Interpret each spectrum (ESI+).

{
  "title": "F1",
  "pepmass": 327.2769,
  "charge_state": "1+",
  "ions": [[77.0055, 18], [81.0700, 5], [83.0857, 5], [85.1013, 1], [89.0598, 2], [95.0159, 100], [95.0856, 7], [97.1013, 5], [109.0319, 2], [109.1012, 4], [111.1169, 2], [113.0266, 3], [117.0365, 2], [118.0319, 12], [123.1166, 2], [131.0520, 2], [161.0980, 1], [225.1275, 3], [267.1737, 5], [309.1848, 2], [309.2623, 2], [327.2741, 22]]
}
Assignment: Small ions: 97.1013 C7H13+, 95.0856 C7H11+, 81.0700 C6H9+. Retention 6.0 min.

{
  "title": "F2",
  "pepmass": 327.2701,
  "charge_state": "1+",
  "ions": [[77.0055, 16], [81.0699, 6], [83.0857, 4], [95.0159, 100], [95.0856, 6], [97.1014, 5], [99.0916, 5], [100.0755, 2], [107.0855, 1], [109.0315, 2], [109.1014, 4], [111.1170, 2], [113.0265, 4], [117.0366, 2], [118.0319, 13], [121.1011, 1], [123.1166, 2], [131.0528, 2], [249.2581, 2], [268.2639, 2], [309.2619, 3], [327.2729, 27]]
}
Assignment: Small ions: 99.0916 C5H11N2+, 95.0856 C7H11+, 81.0699 C6H9+. Retention 6.1 min.

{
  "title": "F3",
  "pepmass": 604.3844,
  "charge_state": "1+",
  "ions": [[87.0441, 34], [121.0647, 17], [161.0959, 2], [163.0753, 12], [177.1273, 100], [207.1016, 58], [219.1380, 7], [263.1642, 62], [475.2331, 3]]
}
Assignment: [M+NH4]+ of C34H50O8, probably Cc1cc(CCC(=O)OCCOCCOCCOC(=O)CCc2cc(C)c(O)c(C(C)(C)C)c2)cc(C(C)(C)C)c1O. Likely class: Benzene and substituted derivatives. (p = 0.85). Retention 6.0 min.
Ranked candidates for C34H50O8 [M+NH4]+: Cc1cc(CCC(=O)OCCOCCOCCOC(=O)CCc2cc(C)c(O)c(C(C)(C)C)c2)cc(C(C)(C)C)c1O (85%); not listed (15%)
Peak formulas, by exact mass: 87.0441 C4H7O2+; 121.0647 C8H9O+; 163.0753 C10H11O2+; 177.1273 C12H17O+ (*Cc1cc(C)c(O)c(C(C)(C)C)c1); 207.1016 C12H15O3+; 219.1380 C14H19O2+ (*C(=O)CCc1cc(C)c(O)c(C(C)(C)C)c1); 263.1642 C16H23O3+ (*CCOC(=O)CCc1cc(C)c(O)c(C(C)(C)C)c1)

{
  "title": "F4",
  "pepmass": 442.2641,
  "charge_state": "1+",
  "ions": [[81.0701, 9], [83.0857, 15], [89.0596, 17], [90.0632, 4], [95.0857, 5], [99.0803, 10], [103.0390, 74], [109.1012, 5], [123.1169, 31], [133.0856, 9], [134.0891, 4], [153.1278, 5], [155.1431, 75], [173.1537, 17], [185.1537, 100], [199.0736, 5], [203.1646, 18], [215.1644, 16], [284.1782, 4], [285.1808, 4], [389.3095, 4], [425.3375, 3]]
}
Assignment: Likely formula C19H36O10 ([M+NH4]+, ion C19H40NO10+). (p = 0.85). Retention 6.0 min.
Peak formulas, by exact mass: 81.0701 C6H9+; 83.0857 C6H11+; 89.0596 C4H9O2+; 95.0857 C7H11+; 99.0803 C6H11O+; 103.0390 C4H7O3+; 109.1012 C8H13+; 123.1169 C9H15+; 133.0856 C6H13O3+; 153.1278 C10H17O+; 155.1431 C10H19O+; 173.1537 C10H21O2+; 185.1537 C11H21O2+; 203.1646 C11H23O3+; 215.1644 C12H23O3+

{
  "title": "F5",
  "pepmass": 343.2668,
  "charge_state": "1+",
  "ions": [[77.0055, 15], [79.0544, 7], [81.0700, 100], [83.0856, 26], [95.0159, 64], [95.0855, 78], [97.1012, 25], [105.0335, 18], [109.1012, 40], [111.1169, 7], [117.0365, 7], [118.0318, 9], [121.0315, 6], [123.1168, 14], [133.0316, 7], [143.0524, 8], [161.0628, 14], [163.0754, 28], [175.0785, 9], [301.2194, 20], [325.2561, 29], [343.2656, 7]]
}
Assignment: Likely formula C20H38O2S ([M+H]+, ion C20H39O2S+). (p = 0.80). Retention 6.0 min.
Peak formulas, by exact mass: 77.0055 C2H5OS+; 79.0544 C6H7+; 81.0700 C6H9+; 83.0856 C6H11+; 95.0159 C2H7O2S+; 95.0855 C7H11+; 97.1012 C7H13+; 109.1012 C8H13+; 111.1169 C8H15+; 117.0365 C5H9OS+; 121.0315 C4H9O2S+; 123.1168 C9H15+; 133.0316 C5H9O2S+; 143.0524 C7H11OS+; 161.0628 C7H13O2S+ loss of C13H26; 175.0785 C8H15O2S+ loss of C12H24; 301.2194 C17H33O2S+ loss of C3H6; 325.2561 C20H37OS+ loss of H2O; 343.2656 C20H39O2S+ precursor

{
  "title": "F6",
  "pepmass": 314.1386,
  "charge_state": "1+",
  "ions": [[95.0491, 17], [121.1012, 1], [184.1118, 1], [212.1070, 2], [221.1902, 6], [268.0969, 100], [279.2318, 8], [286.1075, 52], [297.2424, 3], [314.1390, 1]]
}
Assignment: [M+H]+ of C18H19NO4, probably Coumarin 314, CCOC(=O)c1cc2cc3c4c(c2oc1=O)CCCN4CCC3. Likely class: Coumarins and derivatives. (p = 0.88). Retention 6.1 min.
Ranked candidates for C18H19NO4 [M+H]+: Coumarin 314, CCOC(=O)c1cc2cc3c4c(c2oc1=O)CCCN4CCC3 (88%); not listed (12%)
Peak formulas, by exact mass: 95.0491 C6H7O+; 268.0969 C16H14NO3+ loss of C2H6O; 286.1075 C16H16NO4+ loss of C2H4; 314.1390 C18H20NO4+ precursor

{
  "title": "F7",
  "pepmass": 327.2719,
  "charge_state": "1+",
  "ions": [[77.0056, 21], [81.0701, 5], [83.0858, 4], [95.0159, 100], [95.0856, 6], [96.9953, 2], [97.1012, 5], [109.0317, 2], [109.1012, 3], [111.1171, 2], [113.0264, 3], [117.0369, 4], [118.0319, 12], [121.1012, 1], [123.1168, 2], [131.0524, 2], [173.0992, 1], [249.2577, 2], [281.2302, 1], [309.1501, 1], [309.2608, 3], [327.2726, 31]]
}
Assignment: Small ions: 95.0856 C7H11+, 81.0701 C6H9+. Retention 6.0 min.

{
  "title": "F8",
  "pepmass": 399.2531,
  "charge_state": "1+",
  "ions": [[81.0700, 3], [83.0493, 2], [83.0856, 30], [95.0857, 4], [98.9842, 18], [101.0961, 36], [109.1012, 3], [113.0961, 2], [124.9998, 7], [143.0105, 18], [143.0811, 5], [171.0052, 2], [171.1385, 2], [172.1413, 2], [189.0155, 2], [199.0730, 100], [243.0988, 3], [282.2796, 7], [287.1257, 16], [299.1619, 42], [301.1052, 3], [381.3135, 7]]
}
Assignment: Small ions: 101.0961 C6H13O+, 83.0856 C6H11+. Retention 6.1 min.

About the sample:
MS platform: Q Exactive
Preparation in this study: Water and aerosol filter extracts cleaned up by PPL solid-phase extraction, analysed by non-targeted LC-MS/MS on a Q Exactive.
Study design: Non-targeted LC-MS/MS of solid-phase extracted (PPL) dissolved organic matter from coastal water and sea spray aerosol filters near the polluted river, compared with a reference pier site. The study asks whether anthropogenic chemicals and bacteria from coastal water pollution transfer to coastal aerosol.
Run type: pooled QC
Title: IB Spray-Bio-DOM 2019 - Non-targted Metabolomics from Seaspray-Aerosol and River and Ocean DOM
